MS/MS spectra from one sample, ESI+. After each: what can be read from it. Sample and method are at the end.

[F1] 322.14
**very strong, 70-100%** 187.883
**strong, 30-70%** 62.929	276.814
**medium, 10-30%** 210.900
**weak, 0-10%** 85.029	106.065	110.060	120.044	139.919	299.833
Low-mass fragments fit 120.044 C7H6NO+, 110.060 C6H8NO+, 85.029 C4H5O2+. tR 429 s.

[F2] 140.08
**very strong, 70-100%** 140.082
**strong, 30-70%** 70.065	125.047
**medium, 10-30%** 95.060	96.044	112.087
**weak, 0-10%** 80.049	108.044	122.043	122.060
Low-mass fragments fit 108.044 C6H6NO+, 96.044 C5H6NO+, 95.060 C5H7N2+, 80.049 C5H6N+, 70.065 C4H8N+. Often a marker: 70.065 (proline immonium); isomers are possible. tR 429 s.

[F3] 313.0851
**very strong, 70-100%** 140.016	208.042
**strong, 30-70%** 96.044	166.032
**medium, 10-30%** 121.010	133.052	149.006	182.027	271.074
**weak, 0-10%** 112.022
Low-mass fragments fit 96.044 C5H6NO+. tR 429 s.

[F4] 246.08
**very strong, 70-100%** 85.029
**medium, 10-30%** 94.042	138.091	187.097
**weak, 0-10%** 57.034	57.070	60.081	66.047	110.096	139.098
Low-mass fragments fit 138.091 C8H12NO+, 110.096 C7H12N+, 85.029 C4H5O2+, 60.081 C3H10N+, 57.070 C4H9+. Often a marker: 85.029 (the acylcarnitine marker); isomers are possible. tR 429 s.

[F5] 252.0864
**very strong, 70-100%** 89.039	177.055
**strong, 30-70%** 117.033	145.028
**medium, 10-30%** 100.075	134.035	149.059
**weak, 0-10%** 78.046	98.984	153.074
Low-mass fragments fit 117.033 C8H5O+, 100.075 C5H10NO+, 89.039 C7H5+. tR 430 s.

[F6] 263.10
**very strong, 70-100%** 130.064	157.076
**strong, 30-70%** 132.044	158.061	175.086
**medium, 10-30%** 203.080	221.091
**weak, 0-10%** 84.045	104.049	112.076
Low-mass fragments fit 112.076 C6H10NO+, 104.049 C7H6N+, 84.045 C4H6NO+. tR 430 s.

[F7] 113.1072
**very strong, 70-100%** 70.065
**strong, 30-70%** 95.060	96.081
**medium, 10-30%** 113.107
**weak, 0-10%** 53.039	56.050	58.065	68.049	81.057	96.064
Low-mass fragments fit 96.081 C6H10N+, 70.065 C4H8N+, 68.049 C4H6N+, 58.065 C3H8N+. Often a marker: 70.065 (proline immonium); isomers are possible. tR 430 s.

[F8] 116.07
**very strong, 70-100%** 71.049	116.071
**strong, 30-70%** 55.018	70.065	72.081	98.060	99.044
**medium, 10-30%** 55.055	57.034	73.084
Low-mass fragments fit 99.044 C5H7O2+, 98.060 C5H8NO+, 72.081 C4H10N+, 71.049 C4H7O+, 70.065 C4H8N+, 57.034 C3H5O+, 55.055 C4H7+, 55.018 C3H3O+. Often a marker: 70.065 (proline immonium); isomers are possible. tR 430 s.

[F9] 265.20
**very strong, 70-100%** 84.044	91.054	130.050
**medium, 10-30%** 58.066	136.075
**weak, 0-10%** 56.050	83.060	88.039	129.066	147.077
Low-mass fragments fit 136.075 C8H10NO+, 91.054 C7H7+, 84.044 C4H6NO+, 83.060 C4H7N2+, 58.066 C3H8N+, 56.050 C3H6N+. Often a marker: 91.054 (benzyl or tropylium), 84.044 (glutamate or glutamine fragment); isomers are possible. tR 430 s.

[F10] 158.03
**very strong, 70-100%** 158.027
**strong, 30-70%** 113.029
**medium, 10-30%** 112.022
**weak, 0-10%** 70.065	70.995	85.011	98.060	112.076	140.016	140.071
Not annotated. tR 431 s.

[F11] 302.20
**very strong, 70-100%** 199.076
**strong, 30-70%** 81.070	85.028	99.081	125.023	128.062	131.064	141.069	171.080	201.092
Low-mass fragments fit 99.081 C6H11O+, 85.028 C4H5O2+, 81.070 C6H9+. tR 431 s.

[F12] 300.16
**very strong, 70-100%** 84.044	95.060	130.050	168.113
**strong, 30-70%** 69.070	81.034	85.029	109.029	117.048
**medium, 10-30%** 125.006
Low-mass fragments fit 168.113 C8H14N3O+, 130.050 C5H8NO3+, 109.029 C6H5O2+, 95.060 C5H7N2+, 85.029 C4H5O2+, 84.044 C4H6NO+, 81.034 C5H5O+, 69.070 C5H9+. Often a marker: 84.044 (glutamate or glutamine fragment); isomers are possible. tR 432 s.

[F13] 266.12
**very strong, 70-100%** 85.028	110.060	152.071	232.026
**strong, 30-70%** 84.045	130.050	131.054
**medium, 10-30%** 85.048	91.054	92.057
Low-mass fragments fit 110.060 C6H8NO+, 91.054 C7H7+, 85.028 C4H5O2+, 84.045 C4H6NO+. Often a marker: 91.054 (benzyl or tropylium), 84.045 (glutamate or glutamine fragment); isomers are possible. tR 433 s.

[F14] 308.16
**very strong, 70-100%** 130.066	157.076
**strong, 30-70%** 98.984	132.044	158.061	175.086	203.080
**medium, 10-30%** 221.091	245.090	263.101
Low-mass fragments fit 157.076 C10H9N2+. tR 433 s.

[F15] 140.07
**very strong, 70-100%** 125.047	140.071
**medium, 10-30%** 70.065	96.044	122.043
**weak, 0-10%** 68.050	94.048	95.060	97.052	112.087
Low-mass fragments fit 96.044 C5H6NO+, 95.060 C5H7N2+, 70.065 C4H8N+. Often a marker: 70.065 (proline immonium); isomers are possible. tR 433 s.

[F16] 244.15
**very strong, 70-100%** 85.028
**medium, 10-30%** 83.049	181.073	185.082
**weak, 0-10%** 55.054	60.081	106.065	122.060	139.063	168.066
Low-mass fragments fit 83.049 C5H7O+. tR 433 s.

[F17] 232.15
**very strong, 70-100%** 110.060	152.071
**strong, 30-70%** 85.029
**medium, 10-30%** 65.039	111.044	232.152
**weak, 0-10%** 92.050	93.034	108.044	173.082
No confident match or formula. tR 433 s.

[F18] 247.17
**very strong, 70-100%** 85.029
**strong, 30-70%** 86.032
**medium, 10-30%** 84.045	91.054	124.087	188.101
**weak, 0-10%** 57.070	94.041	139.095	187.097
Low-mass fragments fit 91.054 C7H7+, 85.029 C4H5O2+, 57.070 C4H9+. Often a marker: 91.054 (benzyl or tropylium); isomers are possible. tR 434 s.

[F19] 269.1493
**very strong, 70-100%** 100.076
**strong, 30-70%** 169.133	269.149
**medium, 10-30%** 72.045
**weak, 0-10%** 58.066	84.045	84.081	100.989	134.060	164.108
Low-mass fragments fit 100.076 C5H10NO+, 72.045 C3H6NO+, 58.066 C3H8N+. tR 435 s.

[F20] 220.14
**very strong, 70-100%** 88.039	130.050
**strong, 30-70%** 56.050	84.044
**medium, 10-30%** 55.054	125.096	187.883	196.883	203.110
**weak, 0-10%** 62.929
Low-mass fragments fit 125.096 C8H13O+. tR 435 s.

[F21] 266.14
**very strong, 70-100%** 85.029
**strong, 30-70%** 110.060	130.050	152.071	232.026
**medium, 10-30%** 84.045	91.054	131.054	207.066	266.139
Low-mass fragments fit 152.071 C8H10NO2+, 130.050 C5H8NO3+, 110.060 C6H8NO+, 91.054 C7H7+, 85.029 C4H5O2+, 84.045 C4H6NO+. Often a marker: 91.054 (benzyl or tropylium), 84.045 (glutamate or glutamine fragment); isomers are possible. tR 435 s.

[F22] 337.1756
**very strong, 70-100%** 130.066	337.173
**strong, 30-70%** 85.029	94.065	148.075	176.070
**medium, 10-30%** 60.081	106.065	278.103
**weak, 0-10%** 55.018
Low-mass fragments fit 130.066 C9H8N+, 106.065 C7H8N+, 94.065 C6H8N+, 85.029 C4H5O2+, 60.081 C3H10N+, 55.018 C3H3O+. Often a marker: 130.066 (indole methylene), 85.029 (the acylcarnitine marker); isomers are possible. tR 435 s.

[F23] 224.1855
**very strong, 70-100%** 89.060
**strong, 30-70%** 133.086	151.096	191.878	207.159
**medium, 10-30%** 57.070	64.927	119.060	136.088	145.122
Unknown. tR 435 s.

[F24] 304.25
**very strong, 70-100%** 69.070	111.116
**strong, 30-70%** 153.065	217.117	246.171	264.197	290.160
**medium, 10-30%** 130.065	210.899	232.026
Low-mass fragments fit 111.116 C8H15+, 69.070 C5H9+. tR 436 s.

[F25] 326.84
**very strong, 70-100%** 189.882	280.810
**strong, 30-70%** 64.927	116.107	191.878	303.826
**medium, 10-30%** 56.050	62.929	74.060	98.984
Likely inorganic or metal-containing ion. This scan alone may not settle the call. tR 438 s.

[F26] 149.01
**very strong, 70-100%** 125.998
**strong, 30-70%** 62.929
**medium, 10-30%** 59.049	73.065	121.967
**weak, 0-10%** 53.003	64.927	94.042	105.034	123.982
Unknown. tR 438 s.

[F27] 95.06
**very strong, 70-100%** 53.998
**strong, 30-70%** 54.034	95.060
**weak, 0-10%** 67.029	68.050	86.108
Low-mass fragments fit 68.050 C4H6N+, 54.034 C3H4N+. tR 439 s.

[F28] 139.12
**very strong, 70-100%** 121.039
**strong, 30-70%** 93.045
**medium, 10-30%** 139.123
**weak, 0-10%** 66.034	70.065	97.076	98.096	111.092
Unassigned. tR 439 s.

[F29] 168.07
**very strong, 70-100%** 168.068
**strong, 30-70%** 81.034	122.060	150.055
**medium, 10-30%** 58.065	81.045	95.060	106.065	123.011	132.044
Low-mass fragments fit 106.065 C7H8N+, 95.060 C5H7N2+, 58.065 C3H8N+. tR 440 s.

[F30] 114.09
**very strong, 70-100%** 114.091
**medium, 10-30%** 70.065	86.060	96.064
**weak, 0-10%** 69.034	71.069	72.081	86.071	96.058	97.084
Low-mass fragments fit 86.071 C3H8N3+, 86.060 C4H8NO+, 72.081 C4H10N+, 70.065 C4H8N+, 69.034 C4H5O+. Often a marker: 70.065 (proline immonium); isomers are possible. tR 440 s.

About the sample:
MS platform: Q Exactive
Run type: pooled QC
Method: pHILIC, Q Exactive, positive mode MS/MS
Dataset: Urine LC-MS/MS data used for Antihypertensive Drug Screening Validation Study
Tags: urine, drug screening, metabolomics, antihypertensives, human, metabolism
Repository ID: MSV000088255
